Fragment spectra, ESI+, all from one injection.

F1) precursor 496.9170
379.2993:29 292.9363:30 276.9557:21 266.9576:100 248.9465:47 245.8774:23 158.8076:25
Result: Likely inorganic or metal-containing ion. A better scan would help confirm this. Retention 1283 s. Energy setting: 35.

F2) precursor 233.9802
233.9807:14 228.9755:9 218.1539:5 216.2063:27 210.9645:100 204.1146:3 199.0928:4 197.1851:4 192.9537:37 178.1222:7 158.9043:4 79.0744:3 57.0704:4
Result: Likely inorganic or metal-containing ion. Retention 1284 s. Energy setting: 35.

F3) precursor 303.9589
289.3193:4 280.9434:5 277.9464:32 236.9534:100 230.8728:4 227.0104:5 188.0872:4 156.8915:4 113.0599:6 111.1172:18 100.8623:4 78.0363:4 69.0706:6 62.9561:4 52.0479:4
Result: Likely inorganic or metal-containing ion. Retention 1285 s. Energy setting: 35.

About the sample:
Instrument: Q Exactive
Preparation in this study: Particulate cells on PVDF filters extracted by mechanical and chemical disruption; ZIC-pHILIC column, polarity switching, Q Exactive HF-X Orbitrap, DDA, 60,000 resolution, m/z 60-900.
Setting: Puget Sound seawater, 8 m depth, summer
Method: HILIC positive mode DDA
Material: marine particulate matter on filter
Treatment: 13C7,15N-labelled homarine
Latitude and longitude as deposited: 48.15 N, 123.01 W
Time: 48 hours
Dose: 90 nM
Project: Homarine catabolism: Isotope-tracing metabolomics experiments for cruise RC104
